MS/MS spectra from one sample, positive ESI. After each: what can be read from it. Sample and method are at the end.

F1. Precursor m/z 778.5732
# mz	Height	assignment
294.3644	2
361.3462	4	C25H45O+
387.3412	39
392.3430	100
418.3475	22	C30H44N+
637.5977	6
760.6596	17
Annotation: Ion formula probably C45H81NO7P+. Class: Glycerophospholipids. This scan alone may not settle the call. Eluted at 1320 s.

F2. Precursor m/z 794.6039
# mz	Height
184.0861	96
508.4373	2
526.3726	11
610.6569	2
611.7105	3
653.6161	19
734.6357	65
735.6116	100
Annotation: Ion formula probably C46H85NO7P+. This scan alone may not settle the call. Eluted at 1300 s.

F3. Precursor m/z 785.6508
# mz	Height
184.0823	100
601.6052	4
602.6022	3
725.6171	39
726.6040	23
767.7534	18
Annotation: Ion formula probably C45H90N2O6P+. This scan alone may not settle the call. Eluted at 1320 s.

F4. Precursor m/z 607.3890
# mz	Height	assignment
383.1397	2
439.2026	24	C26H32O4P+
495.2652	100	C30H40O4P+
551.3282	26	C34H48O4P+
607.3925	2	precursor
Annotation: C38H56O4P+; most likely C38H55O4P as [M+H]+. No structure assigned. Class: Organic phosphoric acids and derivatives. Eluted at 1274 s.
Possible structures for C38H55O4P [M+H]+ (probability): 16% CC(C)(C)c1ccc(OP(=O)(Oc2ccc(C(C)(C)C)cc2C(C)(C)C)Oc2ccc(C(C)(C)C)cc2C(C)(C)C)cc1 (in silico); 4% (2-tert-butylphenyl) bis(2,4-ditert-butylphenyl) phosphate, CC(C)(C)c1ccc(OP(=O)(Oc2ccccc2C(C)(C)C)Oc2ccc(C(C)(C)C)cc2C(C)(C)C)c(C(C)(C)C)c1; 80% not listed

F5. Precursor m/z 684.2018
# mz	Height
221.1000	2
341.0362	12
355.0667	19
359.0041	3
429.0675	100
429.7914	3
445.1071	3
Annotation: Reads as siloxane background ion. This scan alone may not settle the call. Eluted at 1306 s.

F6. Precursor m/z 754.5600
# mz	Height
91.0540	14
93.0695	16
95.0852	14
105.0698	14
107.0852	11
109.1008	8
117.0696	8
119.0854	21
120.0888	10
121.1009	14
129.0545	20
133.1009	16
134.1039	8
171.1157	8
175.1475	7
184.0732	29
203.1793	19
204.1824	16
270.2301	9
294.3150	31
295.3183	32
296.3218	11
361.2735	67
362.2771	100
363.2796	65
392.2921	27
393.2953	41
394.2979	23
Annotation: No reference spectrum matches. Formula: undetermined. By mass alone: 133.1009 C10H13+, 129.0545 C6H9O3+, 121.1009 C9H13+, 119.0854 C9H11+, 117.0696 C9H9+, 109.1008 C8H13+, 107.0852 C8H11+, 105.0698 C8H9+, 95.0852 C7H11+, 93.0695 C7H9+, 91.0540 C7H7+. Eluted at 1314 s.

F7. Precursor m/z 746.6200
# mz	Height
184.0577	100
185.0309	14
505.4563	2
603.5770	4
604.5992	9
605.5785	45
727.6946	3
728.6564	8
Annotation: Ion formula probably C42H86N2O6P+. The selected precursor is its M+1 isotope peak. Eluted at 1281 s.

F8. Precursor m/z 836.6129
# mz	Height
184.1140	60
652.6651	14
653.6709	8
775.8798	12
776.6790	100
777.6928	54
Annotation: Ion formula probably C48H87NO8P+. Some main peaks are unassigned, so the spectrum may be mixed. Eluted at 1291 s.

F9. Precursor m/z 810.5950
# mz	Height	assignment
146.9819	100	C2H5NaO4P+
184.0734	32
265.2526	2
467.2533	6	C23H41NaO6P+
605.5506	48	C39H73O4+
606.5546	10
627.5318	74
628.5366	15
751.5241	24	C41H77NaO8P+
752.5300	5
810.5998	10	precursor
Annotation: Ion formula probably C44H86NNaO8P+. This scan alone may not settle the call. Eluted at 1324 s.

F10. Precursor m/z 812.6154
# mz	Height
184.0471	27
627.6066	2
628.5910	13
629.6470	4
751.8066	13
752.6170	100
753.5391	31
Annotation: Ion formula probably C46H87NO8P+. This scan alone may not settle the call. Eluted at 1320 s.

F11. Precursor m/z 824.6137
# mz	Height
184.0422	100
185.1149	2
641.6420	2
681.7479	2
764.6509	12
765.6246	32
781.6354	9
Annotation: Ion formula probably C47H87NO8P+. Eluted at 1296 s.

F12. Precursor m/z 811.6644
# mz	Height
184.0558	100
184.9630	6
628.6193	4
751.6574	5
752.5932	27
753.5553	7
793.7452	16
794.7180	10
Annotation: Ion formula probably C47H92N2O6P+. This scan alone may not settle the call. Some main peaks are unassigned, so the spectrum may be mixed. Eluted at 1330 s.

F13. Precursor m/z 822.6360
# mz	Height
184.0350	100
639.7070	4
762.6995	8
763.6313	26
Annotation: Ion formula probably C48H89NO7P+. Eluted at 1315 s.

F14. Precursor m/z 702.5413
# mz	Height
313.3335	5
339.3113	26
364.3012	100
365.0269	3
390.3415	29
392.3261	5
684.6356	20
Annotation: Ion formula probably C39H77NO7P+. This scan alone may not settle the call. Eluted at 1310 s.

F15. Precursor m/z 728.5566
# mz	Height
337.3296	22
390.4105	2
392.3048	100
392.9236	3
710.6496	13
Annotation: Tentatively the lipid PE 36:1 (C41H80NO8P, [M+H-H2O]+). Eluted at 1328 s.

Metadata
MS platform: LTQ Velos ETD
Method: LC-MS/MS lipidomics positive mode
Run type: pooled QC
Data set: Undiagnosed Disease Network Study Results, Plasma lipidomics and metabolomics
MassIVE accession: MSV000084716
